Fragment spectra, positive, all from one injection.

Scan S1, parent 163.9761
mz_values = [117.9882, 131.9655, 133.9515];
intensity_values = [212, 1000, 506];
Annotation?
Likely inorganic or metal-containing ion. This scan alone may not settle the call. RT 18 s.

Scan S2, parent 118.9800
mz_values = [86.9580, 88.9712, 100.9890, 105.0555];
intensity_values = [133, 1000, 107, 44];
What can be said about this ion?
Likely inorganic or metal-containing ion. This scan alone may not settle the call. RT 36 s.

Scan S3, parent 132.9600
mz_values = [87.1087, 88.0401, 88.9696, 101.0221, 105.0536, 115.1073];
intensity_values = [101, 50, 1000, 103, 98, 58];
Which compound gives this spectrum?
Likely inorganic or metal-containing ion. This scan alone may not settle the call. RT 48 s.

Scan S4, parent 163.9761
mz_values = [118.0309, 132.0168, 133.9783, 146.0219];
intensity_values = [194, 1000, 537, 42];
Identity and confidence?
Likely inorganic or metal-containing ion. This scan alone may not settle the call. RT 54 s.

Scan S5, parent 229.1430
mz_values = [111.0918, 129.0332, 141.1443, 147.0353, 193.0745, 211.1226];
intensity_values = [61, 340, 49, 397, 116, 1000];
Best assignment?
Best ion formula, uncertain: C12H21O4+. This scan alone may not settle the call. Much of the strong signal is not assigned to this ion. RT 55 s.

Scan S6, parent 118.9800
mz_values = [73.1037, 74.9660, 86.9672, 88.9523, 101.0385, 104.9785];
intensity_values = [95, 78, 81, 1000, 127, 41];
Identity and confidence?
Likely inorganic or metal-containing ion. This scan alone may not settle the call. RT 60 s.

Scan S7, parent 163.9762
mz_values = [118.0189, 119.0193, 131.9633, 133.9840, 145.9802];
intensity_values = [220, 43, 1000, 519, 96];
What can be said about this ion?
Likely inorganic or metal-containing ion. This scan alone may not settle the call. RT 86 s.

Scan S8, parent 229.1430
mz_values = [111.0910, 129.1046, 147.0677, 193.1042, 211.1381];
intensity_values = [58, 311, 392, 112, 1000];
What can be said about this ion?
Best ion formula, uncertain: C12H21O4+. This scan alone may not settle the call. Much of the strong signal is not assigned to this ion. RT 86 s.

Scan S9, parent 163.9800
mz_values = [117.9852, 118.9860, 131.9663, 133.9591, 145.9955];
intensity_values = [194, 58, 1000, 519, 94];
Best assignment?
Likely inorganic or metal-containing ion. This scan alone may not settle the call. RT 87 s.

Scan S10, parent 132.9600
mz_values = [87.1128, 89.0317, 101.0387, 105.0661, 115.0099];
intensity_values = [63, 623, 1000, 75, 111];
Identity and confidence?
Likely inorganic or metal-containing ion. This scan alone may not settle the call. RT 90 s.

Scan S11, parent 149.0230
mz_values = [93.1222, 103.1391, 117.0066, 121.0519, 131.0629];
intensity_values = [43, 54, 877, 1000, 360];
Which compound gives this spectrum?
Best ion formula, uncertain: C8H5O3+. This scan alone may not settle the call. Much of the strong signal is not assigned to this ion. RT 91 s.

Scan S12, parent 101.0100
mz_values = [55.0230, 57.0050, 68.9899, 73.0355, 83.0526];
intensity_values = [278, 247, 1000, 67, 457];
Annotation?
Likely inorganic or metal-containing ion. This scan alone may not settle the call. RT 92 s.

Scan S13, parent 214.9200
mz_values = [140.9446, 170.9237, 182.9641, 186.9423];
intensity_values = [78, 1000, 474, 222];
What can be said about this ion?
Likely inorganic or metal-containing ion. This scan alone may not settle the call. RT 96 s.

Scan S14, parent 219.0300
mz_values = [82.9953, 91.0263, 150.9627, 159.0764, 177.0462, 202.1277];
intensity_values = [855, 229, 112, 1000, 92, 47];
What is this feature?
Likely inorganic or metal-containing ion. This scan alone may not settle the call. RT 109 s.

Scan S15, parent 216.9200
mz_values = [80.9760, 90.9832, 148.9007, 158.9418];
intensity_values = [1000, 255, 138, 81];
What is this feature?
Likely inorganic or metal-containing ion. This scan alone may not settle the call. RT 111 s.

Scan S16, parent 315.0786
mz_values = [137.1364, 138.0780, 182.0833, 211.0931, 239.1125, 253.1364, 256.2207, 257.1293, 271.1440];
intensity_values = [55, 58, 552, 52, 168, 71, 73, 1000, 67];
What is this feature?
Best ion formula, uncertain: C10H16N2NaO8+. This scan alone may not settle the call. Much of the strong signal is not assigned to this ion. RT 114 s.

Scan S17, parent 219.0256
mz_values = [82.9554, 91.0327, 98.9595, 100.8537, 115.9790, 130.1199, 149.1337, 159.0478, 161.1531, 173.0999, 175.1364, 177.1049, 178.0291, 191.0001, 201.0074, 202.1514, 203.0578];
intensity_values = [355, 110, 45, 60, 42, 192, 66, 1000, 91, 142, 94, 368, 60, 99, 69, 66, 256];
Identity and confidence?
Likely inorganic or metal-containing ion. This scan alone may not settle the call. RT 114 s.

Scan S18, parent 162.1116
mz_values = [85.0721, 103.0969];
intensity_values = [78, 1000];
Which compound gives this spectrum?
Best ion formula, uncertain: C7H16NO3+. This scan alone may not settle the call. Much of the strong signal is not assigned to this ion. RT 117 s.

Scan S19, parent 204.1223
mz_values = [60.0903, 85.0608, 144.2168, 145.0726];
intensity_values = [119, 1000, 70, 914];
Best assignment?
Composition C9H18NO4+; not identified further. This scan alone may not settle the call. Much of the strong signal is not assigned to this ion. RT 121 s.

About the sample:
Organism or sample type: Homo sapiens
Acquired on: LTQ Orbitrap Velos (Thermo Scientific)
Preparation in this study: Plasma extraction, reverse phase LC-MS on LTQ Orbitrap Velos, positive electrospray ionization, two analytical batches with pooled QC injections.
Material: maternal plasma
Data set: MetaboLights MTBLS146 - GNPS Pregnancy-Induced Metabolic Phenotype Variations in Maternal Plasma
Keywords: Homo sapiens
